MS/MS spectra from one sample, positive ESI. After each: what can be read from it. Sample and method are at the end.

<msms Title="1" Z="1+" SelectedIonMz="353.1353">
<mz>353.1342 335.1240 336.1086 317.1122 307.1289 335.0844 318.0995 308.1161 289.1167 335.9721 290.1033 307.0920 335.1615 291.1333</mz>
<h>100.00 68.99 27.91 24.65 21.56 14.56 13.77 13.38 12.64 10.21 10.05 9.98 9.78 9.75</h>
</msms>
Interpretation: Tentative composition C16H21N2O7+. Eluted at 44 s.
Peaks:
  289.1167 = C12H19NO7+•
  290.1033 = C15H16NO5+ loss of CH5NO2
  291.1333 = C15H19N2O4+ loss of CH2O3
  307.0920 = C14H15N2O6+ loss of C2H6O
  307.1289 = C15H19N2O5+ loss of CH2O2
  335.1240 = C16H19N2O6+ loss of H2O
  336.1086 = C16H18NO7+ loss of NH3
  353.1342 = C16H21N2O7+ (precursor)

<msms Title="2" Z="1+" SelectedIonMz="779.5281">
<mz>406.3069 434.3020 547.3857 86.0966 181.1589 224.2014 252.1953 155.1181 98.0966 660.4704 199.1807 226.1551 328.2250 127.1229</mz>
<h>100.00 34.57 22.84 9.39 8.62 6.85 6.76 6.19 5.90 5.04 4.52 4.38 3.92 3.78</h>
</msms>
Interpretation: Low-mass fragments fit 155.1181 C8H15N2O+, 98.0966 C6H12N+, 86.0966 C5H12N+. Eluted at 586 s.

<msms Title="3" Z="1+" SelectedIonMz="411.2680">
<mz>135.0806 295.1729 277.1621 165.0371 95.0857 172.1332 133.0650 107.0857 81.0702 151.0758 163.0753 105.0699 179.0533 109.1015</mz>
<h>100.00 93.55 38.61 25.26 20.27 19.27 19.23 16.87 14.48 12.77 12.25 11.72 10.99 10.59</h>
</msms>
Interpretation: Tentative composition C22H39N2O3S+. Eluted at 598 s.
Peaks:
  81.0702 = C6H9+
  95.0857 = C7H11+
  105.0699 = C8H9+
  107.0857 = C8H11+
  109.1015 = C8H13+
  133.0650 = C9H9O+
  135.0806 = C9H11O+
  151.0758 = C9H11O2+
  163.0753 = C10H11O2+
  165.0371 = C9H9OS+
  172.1332 = C9H18NO2+
  179.0533 = C10H11OS+
  277.1621 = C17H25OS+ loss of C5H14N2O2
  295.1729 = C17H27O2S+ loss of C5H12N2O

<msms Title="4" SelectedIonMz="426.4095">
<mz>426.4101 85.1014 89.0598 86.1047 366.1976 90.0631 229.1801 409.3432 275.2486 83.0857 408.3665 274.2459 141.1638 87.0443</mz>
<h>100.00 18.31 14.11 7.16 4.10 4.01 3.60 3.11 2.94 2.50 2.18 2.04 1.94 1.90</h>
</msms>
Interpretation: Low-mass fragments fit 141.1638 C10H21+, 89.0598 C4H9O2+, 87.0443 C4H7O2+, 85.1014 C6H13+, 83.0857 C6H11+. Commonly read as 89.0598 (polyethylene glycol unit), though other structures fit. Eluted at 651 s.

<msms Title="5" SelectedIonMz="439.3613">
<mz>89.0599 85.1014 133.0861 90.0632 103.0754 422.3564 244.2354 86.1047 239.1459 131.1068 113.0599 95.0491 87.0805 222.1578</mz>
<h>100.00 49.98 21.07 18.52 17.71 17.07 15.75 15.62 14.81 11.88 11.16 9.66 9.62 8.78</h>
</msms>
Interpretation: Low-mass fragments fit 133.0861 C6H13O3+, 131.1068 C7H15O2+, 113.0599 C6H9O2+, 103.0754 C5H11O2+, 95.0491 C6H7O+, 89.0599 C4H9O2+, 87.0805 C5H11O+, 85.1014 C6H13+. Commonly read as 133.0861 (polyethylene glycol unit), 89.0599 (polyethylene glycol unit), though other structures fit. Eluted at 666 s.

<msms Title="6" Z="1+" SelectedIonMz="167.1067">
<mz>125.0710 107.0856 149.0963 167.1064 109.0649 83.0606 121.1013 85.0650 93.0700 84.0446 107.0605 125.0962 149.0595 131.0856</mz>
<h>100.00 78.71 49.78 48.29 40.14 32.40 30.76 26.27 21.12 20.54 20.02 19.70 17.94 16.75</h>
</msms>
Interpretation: Ion C10H15O2+, likely [M+H]+ of C10H14O2; structure open. Eluted at 900 s.
Peaks:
  85.0650 = C5H9O+ loss of C5H6O
  93.0700 = C7H9+ loss of C3H6O2
  107.0856 = C8H11+ loss of C2H4O2
  109.0649 = C7H9O+ loss of C3H6O
  121.1013 = C9H13+ loss of CH2O2
  125.0962 = C8H13O+ loss of C2H2O
  131.0856 = C10H11+ loss of 2 H2O
  149.0963 = C10H13O+ loss of H2O
  167.1064 = C10H15O2+ (precursor)

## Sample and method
Source given for the study: environmental samples
Instrument: Q Exactive
Study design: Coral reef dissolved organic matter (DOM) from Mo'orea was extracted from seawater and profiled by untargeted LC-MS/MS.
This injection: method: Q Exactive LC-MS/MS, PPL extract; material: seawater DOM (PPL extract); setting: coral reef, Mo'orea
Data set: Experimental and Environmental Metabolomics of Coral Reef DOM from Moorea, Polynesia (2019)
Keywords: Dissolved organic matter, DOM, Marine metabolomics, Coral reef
